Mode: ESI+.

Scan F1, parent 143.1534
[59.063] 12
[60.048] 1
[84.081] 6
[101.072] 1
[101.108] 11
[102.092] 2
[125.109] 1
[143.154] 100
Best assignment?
Ion C8H19N2+, likely [M+H]+ of C8H18N2; structure open. Class: Organonitrogen compounds. Confidence 0.87. Elutes at 1.3 min.
Ranked candidates for C8H18N2 [M+H]+: N,N'-di(propan-2-yl)ethene-1,2-diamine, CC(C)NC=CNC(C)C 0.06; N,N'-di(propan-2-yl)ethanimidamide, CC(=NC(C)C)NC(C)C 0.06; something else 0.88
Peaks: 84.081 C5H10N+ loss of C3H9N; 101.108 C5H13N2+ loss of C3H6; 143.154 C8H19N2+ (precursor)

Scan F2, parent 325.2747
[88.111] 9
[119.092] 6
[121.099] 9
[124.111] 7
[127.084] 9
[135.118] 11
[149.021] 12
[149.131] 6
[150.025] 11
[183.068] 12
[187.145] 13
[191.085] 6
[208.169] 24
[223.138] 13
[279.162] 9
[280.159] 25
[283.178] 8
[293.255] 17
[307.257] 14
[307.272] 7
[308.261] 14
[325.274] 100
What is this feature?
Ion formula probably C20H37O3+. A better scan would help confirm this. Elutes at 1.4 min.

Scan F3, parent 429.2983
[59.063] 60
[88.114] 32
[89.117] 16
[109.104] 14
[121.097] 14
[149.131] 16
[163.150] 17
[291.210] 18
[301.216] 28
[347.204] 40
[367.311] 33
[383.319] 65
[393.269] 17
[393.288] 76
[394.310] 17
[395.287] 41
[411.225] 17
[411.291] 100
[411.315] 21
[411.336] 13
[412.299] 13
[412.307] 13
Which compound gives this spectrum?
Ion formula probably C27H41O4+. A better scan would help confirm this. Elutes at 1.3 min.

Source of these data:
Source: Mus musculus
This injection: material: macrophages; genotype: RAGE knockout; method: QTOF positive mode
Dataset: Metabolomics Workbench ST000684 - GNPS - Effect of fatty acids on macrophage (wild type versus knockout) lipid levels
